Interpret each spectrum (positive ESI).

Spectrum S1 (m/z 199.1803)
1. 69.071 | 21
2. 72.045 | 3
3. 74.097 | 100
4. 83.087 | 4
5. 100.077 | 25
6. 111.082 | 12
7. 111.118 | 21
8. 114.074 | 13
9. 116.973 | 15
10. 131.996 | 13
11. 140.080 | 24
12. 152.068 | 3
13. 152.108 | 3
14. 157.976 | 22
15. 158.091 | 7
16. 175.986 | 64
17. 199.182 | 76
Fragments with one fitting formula: 111.118 C8H15+, 100.077 C5H10NO+, 74.097 C4H12N+, 69.071 C5H9+. No confident formula. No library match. Retention 7.5 min.

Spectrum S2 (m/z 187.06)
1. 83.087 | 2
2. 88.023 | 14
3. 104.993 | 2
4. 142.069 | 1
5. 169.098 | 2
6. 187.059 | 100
Fragments with one fitting formula: 83.087 C6H11+. No confident formula. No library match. Retention 7.6 min.

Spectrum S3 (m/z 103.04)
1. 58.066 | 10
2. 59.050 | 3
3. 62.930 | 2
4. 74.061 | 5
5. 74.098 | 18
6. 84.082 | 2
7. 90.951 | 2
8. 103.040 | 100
No confident formula. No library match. Retention 7.7 min.

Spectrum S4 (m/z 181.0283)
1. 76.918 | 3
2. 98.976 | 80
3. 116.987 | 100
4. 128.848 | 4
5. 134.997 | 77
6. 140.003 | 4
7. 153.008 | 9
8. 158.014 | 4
Probably not a sample metabolite as such: calcium adduct ion, CaC6H9N2O2+. Retention 7.4 min.

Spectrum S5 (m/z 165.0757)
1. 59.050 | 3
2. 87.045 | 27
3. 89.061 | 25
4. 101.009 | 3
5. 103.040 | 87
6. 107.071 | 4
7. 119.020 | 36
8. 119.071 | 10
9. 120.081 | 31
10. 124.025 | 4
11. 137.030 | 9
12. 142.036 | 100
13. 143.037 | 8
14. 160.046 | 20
Fragments with one fitting formula: 119.071 C5H11O3+, 103.040 C4H7O3+, 89.061 C4H9O2+, 87.045 C4H7O2+. Commonly read as 89.061 (polyethylene glycol unit), though other structures fit. No confident formula. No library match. Retention 7.6 min.

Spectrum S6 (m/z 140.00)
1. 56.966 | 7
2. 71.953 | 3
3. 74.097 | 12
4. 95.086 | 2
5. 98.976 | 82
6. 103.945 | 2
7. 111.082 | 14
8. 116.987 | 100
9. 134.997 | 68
Reads as inorganic or metal-containing ion. Retention 7.8 min.

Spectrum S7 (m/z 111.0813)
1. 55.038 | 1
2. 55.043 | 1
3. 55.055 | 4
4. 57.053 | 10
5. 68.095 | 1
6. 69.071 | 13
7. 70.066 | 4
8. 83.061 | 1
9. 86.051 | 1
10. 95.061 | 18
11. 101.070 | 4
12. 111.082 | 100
Fragments with one fitting formula: 95.061 C5H7N2+, 83.061 C4H7N2+, 70.066 C4H8N+, 69.071 C5H9+. Commonly read as 70.066 (proline immonium), though other structures fit. No confident formula. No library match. Retention 7.5 min.

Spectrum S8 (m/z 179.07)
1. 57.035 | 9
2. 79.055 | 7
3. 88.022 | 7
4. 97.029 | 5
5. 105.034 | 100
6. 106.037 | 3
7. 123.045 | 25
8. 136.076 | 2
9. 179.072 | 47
Fragments with one fitting formula: 123.045 C7H7O2+, 97.029 C5H5O2+, 79.055 C6H7+. No confident formula. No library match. Retention 7.3 min.

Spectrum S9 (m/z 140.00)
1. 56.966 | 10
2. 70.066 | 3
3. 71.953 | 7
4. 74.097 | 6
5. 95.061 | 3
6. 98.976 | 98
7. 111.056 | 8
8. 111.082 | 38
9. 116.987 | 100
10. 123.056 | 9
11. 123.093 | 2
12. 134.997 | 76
Reads as inorganic or metal-containing ion. This scan alone may not settle the call. Retention 7.4 min.

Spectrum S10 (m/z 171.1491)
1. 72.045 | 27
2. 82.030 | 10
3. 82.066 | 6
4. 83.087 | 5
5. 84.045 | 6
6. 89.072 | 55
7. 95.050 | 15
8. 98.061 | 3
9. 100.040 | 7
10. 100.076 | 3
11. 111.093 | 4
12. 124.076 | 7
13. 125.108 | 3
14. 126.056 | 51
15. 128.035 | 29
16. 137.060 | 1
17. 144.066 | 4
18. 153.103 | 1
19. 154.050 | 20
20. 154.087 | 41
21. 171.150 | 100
Fragments with one fitting formula: 125.108 C7H13N2+, 111.093 C6H11N2+, 100.076 C5H10NO+, 98.061 C5H8NO+, 89.072 C3H9N2O+, 84.045 C4H6NO+, 83.087 C6H11+, 82.066 C5H8N+, 72.045 C3H6NO+. No confident formula. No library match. Retention 7.2 min.

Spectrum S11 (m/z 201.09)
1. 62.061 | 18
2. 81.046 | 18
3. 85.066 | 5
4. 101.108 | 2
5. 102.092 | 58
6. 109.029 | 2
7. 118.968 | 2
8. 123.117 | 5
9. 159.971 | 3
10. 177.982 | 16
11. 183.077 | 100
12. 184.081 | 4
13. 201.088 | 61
Fragments with one fitting formula: 81.046 C4H5N2+. No confident formula. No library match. Retention 7.4 min.

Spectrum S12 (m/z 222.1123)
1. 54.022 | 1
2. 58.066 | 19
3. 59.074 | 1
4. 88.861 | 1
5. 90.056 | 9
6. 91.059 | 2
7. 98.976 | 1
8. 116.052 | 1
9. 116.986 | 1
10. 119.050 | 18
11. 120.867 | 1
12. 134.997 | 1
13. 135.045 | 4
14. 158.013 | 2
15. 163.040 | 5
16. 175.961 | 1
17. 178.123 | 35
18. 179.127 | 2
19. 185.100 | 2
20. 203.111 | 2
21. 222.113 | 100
Fragments with one fitting formula: 90.056 C3H8NO2+. No confident formula. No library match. Retention 7.6 min.

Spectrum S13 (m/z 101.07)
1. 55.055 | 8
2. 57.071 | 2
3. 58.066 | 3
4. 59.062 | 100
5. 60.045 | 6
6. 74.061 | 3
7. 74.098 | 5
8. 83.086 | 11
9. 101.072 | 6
No confident formula. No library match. Retention 7.9 min.

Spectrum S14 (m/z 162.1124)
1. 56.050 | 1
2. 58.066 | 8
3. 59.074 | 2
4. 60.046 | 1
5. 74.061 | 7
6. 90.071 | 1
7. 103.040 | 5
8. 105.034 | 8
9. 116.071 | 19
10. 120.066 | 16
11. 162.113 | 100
Fragments with one fitting formula: 120.066 C4H10NO3+, 116.071 C5H10NO2+, 103.040 C4H7O3+, 74.061 C3H8NO+, 56.050 C3H6N+. No confident formula. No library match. Retention 7.9 min.

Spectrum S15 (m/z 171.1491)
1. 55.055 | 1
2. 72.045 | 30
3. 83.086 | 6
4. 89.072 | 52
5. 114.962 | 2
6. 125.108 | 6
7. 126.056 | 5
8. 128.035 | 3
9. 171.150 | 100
Fragments with one fitting formula: 125.108 C7H13N2+, 89.072 C3H9N2O+, 83.086 C6H11+, 72.045 C3H6NO+. No confident formula. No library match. Retention 7.9 min.

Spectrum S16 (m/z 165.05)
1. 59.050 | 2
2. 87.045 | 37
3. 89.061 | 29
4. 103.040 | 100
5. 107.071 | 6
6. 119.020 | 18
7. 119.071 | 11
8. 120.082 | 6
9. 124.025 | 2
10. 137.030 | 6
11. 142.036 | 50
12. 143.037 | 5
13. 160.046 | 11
Fragments with one fitting formula: 87.045 C4H7O2+. No confident formula. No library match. Retention 7.7 min.

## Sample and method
Species: Cellulomonas_sp
MS platform: Q Exactive
Preparation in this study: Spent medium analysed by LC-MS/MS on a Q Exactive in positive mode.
This injection: method: Q Exactive, positive mode, LC-MS/MS; treatment: bacterial isolate incubation in plant exudates; material: spent medium; strain: URHD0024
Data set: Avena isolates exudates uptake
